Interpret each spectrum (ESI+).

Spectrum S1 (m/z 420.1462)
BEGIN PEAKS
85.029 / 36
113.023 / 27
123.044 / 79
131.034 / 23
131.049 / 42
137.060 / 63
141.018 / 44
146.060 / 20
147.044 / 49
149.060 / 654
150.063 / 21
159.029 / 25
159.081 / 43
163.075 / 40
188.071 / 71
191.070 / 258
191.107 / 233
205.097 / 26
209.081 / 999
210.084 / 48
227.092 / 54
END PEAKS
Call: Tentative formulas, best first: C24H22NO6+ 0.12. It comes off at 1.3 min.

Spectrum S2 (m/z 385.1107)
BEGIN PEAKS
85.029 / 28
109.065 / 21
121.065 / 36
123.044 / 124 "C7H7O2+"
131.049 / 111 "C9H7O+"
133.065 / 65 "C9H9O+"
133.101 / 31
138.091 / 24
141.018 / 32
147.044 / 87 "C9H7O2+"
149.060 / 999 "C9H9O2+"
150.064 / 46
163.076 / 58 "C10H11O2+"
164.071 / 90
191.070 / 277 "C11H11O3+"
191.104 / 21
191.143 / 24
193.086 / 89 "C11H13O3+"
199.021 / 26
208.133 / 43
209.081 / 678 "C11H13O4+"
209.113 / 156
210.084 / 42
340.103 / 30
END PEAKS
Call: Tentative composition C15H22NaO10+. This ion alone may not settle the call. (p = 0.57). It comes off at 1.9 min.

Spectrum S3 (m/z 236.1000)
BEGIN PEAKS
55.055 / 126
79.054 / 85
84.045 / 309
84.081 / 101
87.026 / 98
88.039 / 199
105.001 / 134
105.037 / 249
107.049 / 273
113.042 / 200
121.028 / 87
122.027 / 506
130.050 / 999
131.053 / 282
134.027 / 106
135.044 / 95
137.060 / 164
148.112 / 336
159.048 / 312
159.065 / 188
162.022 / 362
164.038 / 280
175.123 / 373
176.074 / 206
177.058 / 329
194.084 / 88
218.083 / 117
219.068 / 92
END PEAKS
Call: Low-mass fragments fit 130.050 C5H8NO3+, 88.039 C3H6NO2+, 84.081 C5H10N+, 84.045 C4H6NO+, 79.054 C6H7+, 55.055 C4H7+. Commonly read as 84.045 (glutamate or glutamine fragment), though other structures fit. It comes off at 0.7 min.

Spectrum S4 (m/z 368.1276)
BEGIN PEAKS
69.045 / 84 "C3H5N2+"
87.026 / 84 "C4H7S+"
91.054 / 102 "C7H7+"
106.065 / 999 "C7H8N+"
114.037 / 85 "C5H8NS+"
116.071 / 76 "C5H10NO2+"
128.053 / 256 "C6H10NS+"
130.069 / 87 "C6H12NS+"
132.081 / 80 "C9H10N+"
134.060 / 149 "C8H8NO+"
147.092 / 366 "C9H11N2+"
148.076 / 67 "C9H10NO+"
151.087 / 253 "C8H11N2O+"
160.043 / 542 "C6H10NO2S+"
164.071 / 68 "C9H10NO2+"
174.058 / 553 "C7H12NO2S+"
175.087 / 531 "C10H11N2O+"
189.069 / 408
191.085 / 170
192.065 / 78 "C10H10NO3+"
193.050 / 81 "C10H9O4+"
216.084 / 106 "C13H14NS+"
261.105 / 152 "C14H17N2OS+"
262.089 / 82 "C14H16NO2S+"
279.116 / 238 "C14H19N2O2S+"
289.100 / 62 "C15H17N2O2S+"
307.110 / 576 "C15H19N2O3S+"
324.138 / 526 "C15H22N3O3S+"
END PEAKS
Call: [M+H]+ of C16H21N3O5S; a weak lead is CC1(C)SC(C(NC(=O)C(N)c2ccccc2)C(=O)O)NC1C(=O)O or something close to it. (p = 0.60). It comes off at 1.6 min.
Chance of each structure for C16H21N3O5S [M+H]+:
CC1(C)SC(C(NC(=O)C(N)c2ccccc2)C(=O)O)NC1C(=O)O, p=0.60
not listed, p=0.40

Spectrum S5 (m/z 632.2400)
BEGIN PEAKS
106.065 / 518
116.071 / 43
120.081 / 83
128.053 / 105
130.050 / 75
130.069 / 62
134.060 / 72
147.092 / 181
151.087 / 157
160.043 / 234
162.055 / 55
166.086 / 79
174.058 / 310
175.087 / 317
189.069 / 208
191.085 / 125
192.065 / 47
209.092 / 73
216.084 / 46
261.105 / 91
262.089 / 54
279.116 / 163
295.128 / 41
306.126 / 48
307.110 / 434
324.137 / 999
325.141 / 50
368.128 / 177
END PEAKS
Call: Low-mass fragments fit 147.092 C9H11N2+, 130.050 C5H8NO3+, 120.081 C8H10N+, 106.065 C7H8N+. It comes off at 1.6 min.

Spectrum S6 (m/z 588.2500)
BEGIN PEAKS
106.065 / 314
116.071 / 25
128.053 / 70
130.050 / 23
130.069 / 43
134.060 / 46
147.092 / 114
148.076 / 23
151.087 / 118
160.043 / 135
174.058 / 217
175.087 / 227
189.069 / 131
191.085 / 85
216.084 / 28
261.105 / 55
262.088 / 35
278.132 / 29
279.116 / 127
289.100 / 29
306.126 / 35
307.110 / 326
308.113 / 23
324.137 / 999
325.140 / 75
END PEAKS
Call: Low-mass fragments fit 147.092 C9H11N2+, 106.065 C7H8N+. It comes off at 1.7 min.

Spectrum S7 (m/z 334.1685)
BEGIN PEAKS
60.081 / 61 "C3H10N+"
83.049 / 22
85.029 / 272 "C4H5O2+"
86.097 / 26
97.065 / 57 "C6H9O+"
113.023 / 42 "C5H5O3+"
120.081 / 33
122.027 / 26
125.060 / 122 "C7H9O2+"
127.087 / 34
130.065 / 999 "C9H8N+"
131.034 / 47 "C5H7O4+"
131.053 / 26
131.068 / 50
141.018 / 64 "C6H5O4+"
158.061 / 22
170.060 / 76 "C11H8NO+"
172.076 / 31
173.063 / 215 "C8H13O2S+"
176.071 / 68 "C10H10NO2+"
184.076 / 20
196.076 / 23
197.081 / 26
241.073 / 21
270.076 / 27
275.094 / 38
306.098 / 20
334.169 / 271 "C15H28NO5S+ (precursor)"
END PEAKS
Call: Tentative composition C15H28NO5S+. This ion alone may not settle the call. (p = 0.52). It comes off at 2.1 min.

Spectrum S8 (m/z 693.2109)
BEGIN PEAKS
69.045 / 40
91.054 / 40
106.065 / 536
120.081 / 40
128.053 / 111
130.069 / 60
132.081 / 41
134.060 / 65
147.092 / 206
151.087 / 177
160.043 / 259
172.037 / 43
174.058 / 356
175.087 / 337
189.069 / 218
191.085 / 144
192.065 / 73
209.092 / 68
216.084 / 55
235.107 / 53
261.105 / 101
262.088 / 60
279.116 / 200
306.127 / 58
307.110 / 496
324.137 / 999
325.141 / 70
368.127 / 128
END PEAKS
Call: Low-mass fragments fit 147.092 C9H11N2+, 106.065 C7H8N+. It comes off at 1.0 min.

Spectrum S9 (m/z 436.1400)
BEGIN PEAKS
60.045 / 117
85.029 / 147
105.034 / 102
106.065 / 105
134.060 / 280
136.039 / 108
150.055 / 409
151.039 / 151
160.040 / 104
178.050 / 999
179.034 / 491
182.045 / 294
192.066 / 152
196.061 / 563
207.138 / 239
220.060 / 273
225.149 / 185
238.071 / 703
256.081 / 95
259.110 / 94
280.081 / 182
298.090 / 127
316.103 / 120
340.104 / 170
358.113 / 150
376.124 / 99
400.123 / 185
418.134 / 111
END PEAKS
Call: Low-mass fragments fit 106.065 C7H8N+, 85.029 C4H5O2+, 60.045 C2H6NO+. It comes off at 1.5 min.

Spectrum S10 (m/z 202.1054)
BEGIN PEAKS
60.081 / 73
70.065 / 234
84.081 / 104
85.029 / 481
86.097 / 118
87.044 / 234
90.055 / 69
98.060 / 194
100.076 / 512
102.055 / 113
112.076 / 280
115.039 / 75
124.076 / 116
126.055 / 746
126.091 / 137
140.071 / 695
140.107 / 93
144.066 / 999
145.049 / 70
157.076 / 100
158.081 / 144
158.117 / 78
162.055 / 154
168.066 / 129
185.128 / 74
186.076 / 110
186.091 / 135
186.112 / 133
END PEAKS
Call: Low-mass fragments fit 144.066 C6H10NO3+, 102.055 C4H8NO2+, 90.055 C3H8NO2+, 86.097 C5H12N+, 60.081 C3H10N+. It comes off at 0.6 min.

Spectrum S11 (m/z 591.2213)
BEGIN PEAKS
144.081 / 24
146.060 / 148 "C9H8NO+"
159.092 / 26
188.071 / 999 "C11H10NO2+"
189.074 / 49
205.097 / 341 "C11H13N2O2+"
END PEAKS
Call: Tentative composition C28H35N2O12+. (p = 0.54). It comes off at 1.3 min.

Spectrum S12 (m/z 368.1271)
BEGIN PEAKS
69.045 / 81 "C3H5N2+"
87.026 / 81 "C4H7S+"
91.054 / 111 "C7H7+"
106.065 / 999 "C7H8N+"
114.037 / 80 "C5H8NS+"
120.081 / 165 "C8H10N+"
128.053 / 243 "C6H10NS+"
130.069 / 100 "C6H12NS+"
132.081 / 81 "C9H10N+"
134.060 / 149 "C8H8NO+"
147.092 / 310 "C9H11N2+"
151.087 / 217 "C8H11N2O+"
160.043 / 508 "C6H10NO2S+"
174.058 / 540 "C7H12NO2S+"
175.087 / 464 "C10H11N2O+"
185.128 / 150 "C9H17N2O2+"
189.069 / 359
191.084 / 210
192.066 / 127 "C10H10NO3+"
206.045 / 72 "C10H8NO4+"
216.084 / 112 "C13H14NS+"
235.108 / 146 "C12H15N2O3+"
236.077 / 85
261.105 / 116 "C14H17N2OS+"
262.089 / 84 "C14H16NO2S+"
279.116 / 224 "C14H19N2O2S+"
307.111 / 522 "C15H19N2O3S+"
324.138 / 440 "C15H22N3O3S+"
END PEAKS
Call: [M+H]+ of C16H21N3O5S; a weak lead is CC1(C)SC(C(NC(=O)C(N)c2ccccc2)C(=O)O)NC1C(=O)O or something close to it. Class: Carboxylic acids and derivatives. (p = 0.60). It comes off at 0.8 min.
Chance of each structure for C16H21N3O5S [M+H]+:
CC1(C)SC(C(NC(=O)C(N)c2ccccc2)C(=O)O)NC1C(=O)O, p=0.60
not listed, p=0.40

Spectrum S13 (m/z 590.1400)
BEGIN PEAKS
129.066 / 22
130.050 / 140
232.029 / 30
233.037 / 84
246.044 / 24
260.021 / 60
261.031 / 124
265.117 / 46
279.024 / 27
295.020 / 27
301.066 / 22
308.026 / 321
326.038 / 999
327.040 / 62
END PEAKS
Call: Low-mass fragments fit 130.050 C5H8NO3+. Tentative formulas, best first: C29H24N3O11+ 0.09. It comes off at 1.6 min.

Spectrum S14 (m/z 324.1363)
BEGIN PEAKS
70.066 / 113 "C4H8N+"
91.054 / 115 "C7H7+"
106.065 / 999 "C7H8N+"
116.071 / 144 "C5H10NO2+"
117.070 / 103 "C9H9+"
128.053 / 273 "C6H10NS+"
130.069 / 105 "C6H12NS+"
131.049 / 909 "C9H7O+"
134.060 / 159 "C8H8NO+"
147.092 / 368 "C9H11N2+"
149.060 / 346 "C9H9O2+"
151.087 / 238 "C8H11N2O+"
160.043 / 494 "C6H10NO2S+"
163.075 / 103 "C10H11O2+"
163.087 / 118 "C9H11N2O+"
174.058 / 570 "C7H12NO2S+"
175.087 / 552 "C10H11N2O+"
189.069 / 410 "C7H13N2O2S+"
191.085 / 175 "C7H15N2O2S+"
209.080 / 138 "C9H11N3O3+•"
216.084 / 109 "C13H14NS+"
229.017 / 582
261.105 / 145 "C14H17N2OS+"
262.089 / 106 "C14H16NO2S+"
279.116 / 264 "C14H19N2O2S+"
289.037 / 459
307.110 / 648 "C15H19N2O3S+"
324.137 / 811 "C15H22N3O3S+ (precursor)"
END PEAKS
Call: Tentatively CC1(C)SC(CNC(=O)C(N)c2ccccc2)NC1C(=O)O (C15H21N3O3S, [M+H]+). Class: Carboxylic acids and derivatives. (p = 0.68). It comes off at 1.3 min.
Chance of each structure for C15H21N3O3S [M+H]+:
CC1(C)SC(CNC(=O)C(N)c2ccccc2)NC1C(=O)O, p=0.68
not listed, p=0.32

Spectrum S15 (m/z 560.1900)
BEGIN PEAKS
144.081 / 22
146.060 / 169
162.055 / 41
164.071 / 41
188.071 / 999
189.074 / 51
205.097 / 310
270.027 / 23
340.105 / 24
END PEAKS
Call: Tentative formulas, best first: C23H34N3O11S+ 0.17. It comes off at 1.0 min.

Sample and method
Organism: Homo sapiens
Mass spectrometer: Q Exactive
Study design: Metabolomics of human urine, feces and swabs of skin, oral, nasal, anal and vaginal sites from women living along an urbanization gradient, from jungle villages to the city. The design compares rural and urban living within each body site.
This injection: method: C18 positive ESI, Q Exactive; clinical group: healthy; extract: methanol; material: urine
Title: Amerindians UrbanizationGradient
